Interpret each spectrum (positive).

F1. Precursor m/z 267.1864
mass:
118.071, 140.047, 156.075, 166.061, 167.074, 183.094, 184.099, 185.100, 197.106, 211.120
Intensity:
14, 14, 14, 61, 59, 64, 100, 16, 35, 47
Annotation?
Composition C18H23N2+; not identified further. A better scan would help confirm this. Some main peaks are unassigned, so the spectrum may be mixed. Eluted at 49 s. Collision energy 20.

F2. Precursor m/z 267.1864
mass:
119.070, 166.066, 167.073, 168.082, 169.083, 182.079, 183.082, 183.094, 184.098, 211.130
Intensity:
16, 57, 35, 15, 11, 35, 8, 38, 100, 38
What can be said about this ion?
Composition C18H23N2+; not identified further. A better scan would help confirm this. Eluted at 49 s. Collision energy 20.

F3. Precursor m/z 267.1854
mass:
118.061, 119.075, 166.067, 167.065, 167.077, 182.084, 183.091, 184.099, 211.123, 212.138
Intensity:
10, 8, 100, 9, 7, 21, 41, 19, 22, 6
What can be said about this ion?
Likely formula C18H22N2 ([M+H]+, ion C18H23N2+). A better scan would help confirm this. Eluted at 50 s. Collision energy 20.
Peak formulas, by exact mass: m/z 182.084 C12H10N2+• | m/z 183.091 C12H11N2+ loss of C6H12 | m/z 184.099 C12H12N2+• | m/z 211.123 C14H15N2+ loss of C4H8

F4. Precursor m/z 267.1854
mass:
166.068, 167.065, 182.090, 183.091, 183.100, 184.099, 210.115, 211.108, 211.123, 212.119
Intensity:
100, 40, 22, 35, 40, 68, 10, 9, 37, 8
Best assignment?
Composition C18H23N2+; not identified further. A better scan would help confirm this. Some main peaks are unassigned, so the spectrum may be mixed. Eluted at 50 s. Collision energy 20.

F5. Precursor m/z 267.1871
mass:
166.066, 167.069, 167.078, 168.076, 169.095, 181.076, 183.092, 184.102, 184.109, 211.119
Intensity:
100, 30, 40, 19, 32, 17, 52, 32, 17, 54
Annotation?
No confident formula. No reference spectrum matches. Eluted at 51 s. Collision energy 20.

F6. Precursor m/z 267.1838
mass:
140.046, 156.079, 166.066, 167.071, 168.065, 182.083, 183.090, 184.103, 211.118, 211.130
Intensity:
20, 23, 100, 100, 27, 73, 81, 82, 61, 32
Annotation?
Composition C18H23N2+; not identified further. A better scan would help confirm this. Some main peaks are unassigned, so the spectrum may be mixed. Eluted at 51 s. Collision energy 20.

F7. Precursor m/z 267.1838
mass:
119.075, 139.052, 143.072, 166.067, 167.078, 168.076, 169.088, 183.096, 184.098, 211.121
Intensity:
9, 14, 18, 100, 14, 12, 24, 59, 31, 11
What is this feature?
Composition C18H23N2+; not identified further. A better scan would help confirm this. Eluted at 51 s. Collision energy 20.

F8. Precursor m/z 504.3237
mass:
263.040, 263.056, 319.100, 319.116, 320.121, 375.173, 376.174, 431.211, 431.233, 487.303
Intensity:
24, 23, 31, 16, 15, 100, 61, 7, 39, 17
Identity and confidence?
Ion formula probably C29H47NO4P+. A better scan would help confirm this. Eluted at 108 s. Collision energy 20.

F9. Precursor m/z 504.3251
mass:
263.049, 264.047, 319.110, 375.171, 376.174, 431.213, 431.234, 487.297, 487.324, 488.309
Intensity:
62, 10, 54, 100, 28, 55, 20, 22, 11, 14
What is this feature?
Tentatively CC(C)(C)c1cc2c(c(C(C)(C)C)c1)OP(=O)(O)Oc1c(cc(C(C)(C)C)cc1C(C)(C)C)C2 (C29H43O4P, [M+NH4]+). Eluted at 109 s. Collision energy 20.
Possible structures for C29H43O4P [M+NH4]+ (probability): CC(C)(C)c1cc2c(c(C(C)(C)C)c1)OP(=O)(O)Oc1c(cc(C(C)(C)C)cc1C(C)(C)C)C2: 0.57 | something else: 0.43
Peak formulas, by exact mass: m/z 319.110 C17H20O4P+ loss of C12H27N | m/z 375.171 C21H28O4P+ loss of C8H19N | m/z 431.234 C25H36O4P+ loss of C4H11N | m/z 487.297 C29H44O4P+ loss of NH3 | m/z 487.324 C29H46NO3P+•

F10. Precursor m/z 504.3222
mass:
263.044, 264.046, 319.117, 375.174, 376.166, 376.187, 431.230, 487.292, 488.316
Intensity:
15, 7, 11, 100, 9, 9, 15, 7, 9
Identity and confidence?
Tentatively CC(C)(C)c1cc2c(c(C(C)(C)C)c1)OP(=O)(O)Oc1c(cc(C(C)(C)C)cc1C(C)(C)C)C2 (C29H43O4P, [M+NH4]+). A better scan would help confirm this. Eluted at 110 s. Collision energy 20.
Possible structures for C29H43O4P [M+NH4]+ (probability): CC(C)(C)c1cc2c(c(C(C)(C)C)c1)OP(=O)(O)Oc1c(cc(C(C)(C)C)cc1C(C)(C)C)C2: 0.57 | something else: 0.43
Peak formulas, by exact mass: m/z 375.174 C21H28O4P+ loss of C8H19N | m/z 376.166 C20H27NO4P+ loss of C9H20

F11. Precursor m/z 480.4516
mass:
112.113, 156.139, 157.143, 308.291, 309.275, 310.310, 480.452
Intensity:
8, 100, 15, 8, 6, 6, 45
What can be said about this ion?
Low-mass fragments fit 156.139 C9H18NO+. Candidate ion formulas, none certain: C29H58N3O2+, score 0.11. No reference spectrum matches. Eluted at 132 s. Collision energy 20.

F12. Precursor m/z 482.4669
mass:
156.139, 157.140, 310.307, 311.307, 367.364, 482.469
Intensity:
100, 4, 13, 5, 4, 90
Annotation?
Low-mass fragments fit 156.139 C9H18NO+. Candidate ion formulas, none certain: C29H60N3O2+, score 0.12. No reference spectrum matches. Eluted at 135 s. Collision energy 20.

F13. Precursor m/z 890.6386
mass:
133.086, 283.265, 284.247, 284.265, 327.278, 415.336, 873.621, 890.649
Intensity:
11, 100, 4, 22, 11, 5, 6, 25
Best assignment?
[M+NH4]+ of C44H88O16; probably CCCCCCCCCCCCCCCC(=O)OCCOCCOCCOCCOCCOCCOCCOCCOCCOCCOCCOCCOCCOCCO or a near isomer. Eluted at 136 s. Collision energy 20.
Possible structures for C44H88O16 [M+NH4]+ (probability): CCCCCCCCCCCCCCCC(=O)OCCOCCOCCOCCOCCOCCOCCOCCOCCOCCOCCOCCOCCOCCO: 0.70 | something else: 0.30
Peak formulas, by exact mass: m/z 133.086 C6H13O3+ | m/z 283.265 C18H35O2+ | m/z 415.336 C31H43+ | m/z 890.649 C44H92NO16+ (precursor)

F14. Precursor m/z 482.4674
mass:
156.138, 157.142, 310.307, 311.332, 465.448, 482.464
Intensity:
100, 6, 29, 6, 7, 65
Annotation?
Candidate ion formulas, none certain: C29H60N3O2+, score 0.29. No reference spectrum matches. Eluted at 137 s. Collision energy 20.

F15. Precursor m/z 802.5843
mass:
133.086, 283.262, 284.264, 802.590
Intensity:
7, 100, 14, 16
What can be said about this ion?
[M+NH4]+ of C40H80O14; probably CCCCCCCCCCCCCCCC(=O)OCCOCCOCCOCCOCCOCCOCCOCCOCCOCCOCCOCCO or a near isomer. Likely class: Fatty Acyls. Eluted at 138 s. Collision energy 20.
Possible structures for C40H80O14 [M+NH4]+ (probability): CCCCCCCCCCCCCCCC(=O)OCCOCCOCCOCCOCCOCCOCCOCCOCCOCCOCCOCCO: 0.71 | something else: 0.29
Peak formulas, by exact mass: m/z 133.086 C6H13O3+ | m/z 283.262 C18H35O2+ | m/z 802.590 C40H84NO14+ (precursor)

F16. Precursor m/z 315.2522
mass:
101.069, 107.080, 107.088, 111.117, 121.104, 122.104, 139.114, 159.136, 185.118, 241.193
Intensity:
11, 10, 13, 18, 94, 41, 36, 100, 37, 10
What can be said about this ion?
Ion formula probably C18H35O4+. Some main peaks are unassigned, so the spectrum may be mixed. Eluted at 138 s. Collision energy 20.

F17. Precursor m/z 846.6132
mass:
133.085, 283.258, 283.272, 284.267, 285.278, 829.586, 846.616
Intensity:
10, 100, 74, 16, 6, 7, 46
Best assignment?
Ion formula probably C42H88NO15+. A better scan would help confirm this. Some main peaks are unassigned, so the spectrum may be mixed. Eluted at 138 s. Collision energy 20.

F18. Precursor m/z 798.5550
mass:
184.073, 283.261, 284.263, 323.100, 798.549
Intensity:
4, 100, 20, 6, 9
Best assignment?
Likely formula C40H76O14 ([M+NH4]+, ion C40H80NO14+). Eluted at 139 s. Collision energy 20.
Possible structures for C40H76O14 [M+NH4]+ (probability): CCCCCCCCCCCCCCCC(=O)OCCOCCOCCOCCOCCOCCOCCOCCOCCOC(=O)CCCCC(=O)O: 0.17 | something else: 0.83
Peak formulas, by exact mass: m/z 283.261 C18H35O2+ | m/z 798.549 C40H80NO14+ (precursor)

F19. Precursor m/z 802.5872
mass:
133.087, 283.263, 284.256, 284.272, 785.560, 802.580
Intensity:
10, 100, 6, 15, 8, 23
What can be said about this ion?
Tentatively CCCCCCCCCCCCCCCC(=O)OCCOCCOCCOCCOCCOCCOCCOCCOCCOCCOCCOCCO or a related isomer (C40H80O14, [M+NH4]+). Likely class: Fatty Acyls. Eluted at 139 s. Collision energy 20.
Possible structures for C40H80O14 [M+NH4]+ (probability): CCCCCCCCCCCCCCCC(=O)OCCOCCOCCOCCOCCOCCOCCOCCOCCOCCOCCOCCO: 0.70 | something else: 0.30
Peak formulas, by exact mass: m/z 133.087 C6H13O3+ | m/z 283.263 C18H35O2+ | m/z 785.560 C40H81O14+ loss of NH3 | m/z 802.580 C40H84NO14+ (precursor)

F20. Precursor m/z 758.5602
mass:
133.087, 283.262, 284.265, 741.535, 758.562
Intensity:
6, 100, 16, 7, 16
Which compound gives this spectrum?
[M+NH4]+ of C38H76O13; probably CCCCCCCCCCCCCCCC(=O)OCCOCCOCCOCCOCCOCCOCCOCCOCCOCCOCCO or a near isomer. Likely class: Fatty Acyls. Eluted at 140 s. Collision energy 20.
Possible structures for C38H76O13 [M+NH4]+ (probability): CCCCCCCCCCCCCCCC(=O)OCCOCCOCCOCCOCCOCCOCCOCCOCCOCCOCCO: 0.70 | something else: 0.30
Peak formulas, by exact mass: m/z 283.262 C18H35O2+ | m/z 741.535 C38H77O13+ loss of NH3 | m/z 758.562 C38H80NO13+ (precursor)

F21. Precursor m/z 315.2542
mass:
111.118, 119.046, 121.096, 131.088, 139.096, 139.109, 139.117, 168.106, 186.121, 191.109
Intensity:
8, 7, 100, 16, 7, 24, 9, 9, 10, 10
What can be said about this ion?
Composition C18H35O4+; not identified further. A better scan would help confirm this. Some main peaks are unassigned, so the spectrum may be mixed. Eluted at 140 s. Collision energy 20.

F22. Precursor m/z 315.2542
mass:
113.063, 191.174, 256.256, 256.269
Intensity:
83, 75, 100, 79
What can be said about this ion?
Composition C18H35O4+; not identified further. A better scan would help confirm this. Some main peaks are unassigned, so the spectrum may be mixed. Eluted at 141 s. Collision energy 20.

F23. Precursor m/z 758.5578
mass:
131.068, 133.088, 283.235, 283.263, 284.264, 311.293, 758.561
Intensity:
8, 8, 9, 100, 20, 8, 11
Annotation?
Tentatively CCCCCCCCCCCCCCCC(=O)OCCOCCOCCOCCOCCOCCOCCOCCOCCOCCOCCO or a related isomer (C38H76O13, [M+NH4]+). Eluted at 142 s. Collision energy 20.
Possible structures for C38H76O13 [M+NH4]+ (probability): CCCCCCCCCCCCCCCC(=O)OCCOCCOCCOCCOCCOCCOCCOCCOCCOCCOCCO: 0.69 | something else: 0.31
Peak formulas, by exact mass: m/z 283.263 C18H35O2+ | m/z 311.293 C20H39O2+ | m/z 758.561 C38H80NO13+ (precursor)

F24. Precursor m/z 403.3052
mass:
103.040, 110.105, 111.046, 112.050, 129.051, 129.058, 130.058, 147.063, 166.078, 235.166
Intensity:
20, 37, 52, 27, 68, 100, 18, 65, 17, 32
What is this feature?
Composition C22H43O6+; not identified further. A better scan would help confirm this. Some main peaks are unassigned, so the spectrum may be mixed. Eluted at 142 s. Collision energy 20.

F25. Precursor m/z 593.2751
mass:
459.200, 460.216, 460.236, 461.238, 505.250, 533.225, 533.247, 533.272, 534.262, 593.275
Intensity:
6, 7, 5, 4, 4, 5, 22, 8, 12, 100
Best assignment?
Candidate ion formulas, none certain: C35H37N4O5+, score 0.11. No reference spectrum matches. Eluted at 142 s. Collision energy 20.

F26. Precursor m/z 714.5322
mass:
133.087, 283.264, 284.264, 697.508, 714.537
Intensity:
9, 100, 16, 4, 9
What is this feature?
[M+NH4]+ of C36H72O12; probably CCCCCCCCCCCCCCCC(=O)OCCOCCOCCOCCOCCOCCOCCOCCOCCOCCO or a near isomer. Likely class: Fatty Acyls. Eluted at 142 s. Collision energy 20.
Possible structures for C36H72O12 [M+NH4]+ (probability): CCCCCCCCCCCCCCCC(=O)OCCOCCOCCOCCOCCOCCOCCOCCOCCOCCO: 0.72 | something else: 0.28
Peak formulas, by exact mass: m/z 283.264 C18H35O2+ | m/z 697.508 C36H73O12+ loss of NH3 | m/z 714.537 C36H76NO12+ (precursor)

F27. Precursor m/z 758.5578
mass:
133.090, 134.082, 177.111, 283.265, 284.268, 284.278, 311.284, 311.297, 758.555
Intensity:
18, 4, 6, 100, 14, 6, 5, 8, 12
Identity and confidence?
Composition C38H80NO13+; not identified further. Eluted at 142 s. Collision energy 20.

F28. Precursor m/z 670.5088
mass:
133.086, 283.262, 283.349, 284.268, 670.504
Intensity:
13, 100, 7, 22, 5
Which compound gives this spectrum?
Ion formula probably C34H72NO11+. This spectrum alone may not be enough to confirm it. Eluted at 143 s. Collision energy 20.
Peak formulas, by exact mass: m/z 133.086 C6H13O3+ | m/z 283.262 C18H35O2+ | m/z 670.504 C34H72NO11+ (precursor)

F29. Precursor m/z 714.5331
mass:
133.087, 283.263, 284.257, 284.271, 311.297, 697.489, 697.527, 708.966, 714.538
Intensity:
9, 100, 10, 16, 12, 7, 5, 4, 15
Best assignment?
[M+NH4]+ of C36H72O12; probably CCCCCCCCCCCCCCCC(=O)OCCOCCOCCOCCOCCOCCOCCOCCOCCOCCO or a near isomer. Likely class: Fatty Acyls. Eluted at 143 s. Collision energy 20.
Possible structures for C36H72O12 [M+NH4]+ (probability): CCCCCCCCCCCCCCCC(=O)OCCOCCOCCOCCOCCOCCOCCOCCOCCOCCO: 0.70 | something else: 0.30
Peak formulas, by exact mass: m/z 133.087 C6H13O3+ | m/z 283.263 C18H35O2+ | m/z 284.257 C17H34NO2+ | m/z 311.297 C20H39O2+ | m/z 714.538 C36H76NO12+ (precursor)

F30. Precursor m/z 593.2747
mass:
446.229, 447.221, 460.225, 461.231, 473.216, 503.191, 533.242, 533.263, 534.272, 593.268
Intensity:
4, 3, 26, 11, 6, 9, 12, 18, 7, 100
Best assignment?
Neutral losses: C5H8O4 to 461.231, C6H10O4 to 447.221. No confident formula. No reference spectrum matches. Eluted at 143 s. Collision energy 20.

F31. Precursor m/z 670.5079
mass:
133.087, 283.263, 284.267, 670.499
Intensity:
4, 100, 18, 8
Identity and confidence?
[M+NH4]+ of C34H68O11; probably CCCCCCCCCCCCCCCC(=O)OCCOCCOCCOCCOCCOCCOCCOCCOCCO or a near isomer. Eluted at 144 s. Collision energy 20.
Possible structures for C34H68O11 [M+NH4]+ (probability): CCCCCCCCCCCCCCCC(=O)OCCOCCOCCOCCOCCOCCOCCOCCOCCO: 0.71 | something else: 0.29
Peak formulas, by exact mass: m/z 283.263 C18H35O2+

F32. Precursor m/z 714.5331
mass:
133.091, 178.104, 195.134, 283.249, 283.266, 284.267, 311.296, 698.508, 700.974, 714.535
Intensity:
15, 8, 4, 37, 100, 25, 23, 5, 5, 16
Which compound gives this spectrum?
Composition C36H76NO12+; not identified further. A better scan would help confirm this. Some main peaks are unassigned, so the spectrum may be mixed. Eluted at 144 s. Collision energy 20.

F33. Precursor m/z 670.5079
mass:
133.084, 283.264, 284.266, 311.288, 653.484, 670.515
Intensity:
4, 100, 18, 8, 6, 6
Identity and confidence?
Ion formula probably C34H72NO11+. This spectrum alone may not be enough to confirm it. Eluted at 144 s. Collision energy 20.
Peak formulas, by exact mass: m/z 283.264 C18H35O2+ | m/z 653.484 C34H69O11+ loss of NH3 | m/z 670.515 C34H72NO11+ (precursor)

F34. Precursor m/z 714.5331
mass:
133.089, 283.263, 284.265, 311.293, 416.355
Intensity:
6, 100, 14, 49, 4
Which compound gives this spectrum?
Ion formula probably C36H76NO12+. Eluted at 144 s. Collision energy 20.
Possible structures for C36H72O12 [M+NH4]+ (probability): CCCCCCCCCCCCCCCC(=O)OCCOCCOCCOCCOCCOCCOCCOCCOCCOCCO: 0.18 | CCCCCCCCCCCCCCCCCC(=O)OCCOCCOCCOCCOCCOCCOCCOCCOCC(O)O (in silico): 0.04 | CCCCCCCCCCCCCCCCCC(=O)OCCOCCOCCOCCOCCOCCOCCOCCOCCOO (in silico): 0.03 | something else: 0.75
Peak formulas, by exact mass: m/z 283.263 C18H35O2+ | m/z 311.293 C20H39O2+

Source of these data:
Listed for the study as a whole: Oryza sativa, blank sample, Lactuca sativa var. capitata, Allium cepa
Instrument: Waters Xevo G2 Q-Tof
Sample metadata: organism: Ananas comosus; tissue: vegetative shoot apex, leaf
Dataset: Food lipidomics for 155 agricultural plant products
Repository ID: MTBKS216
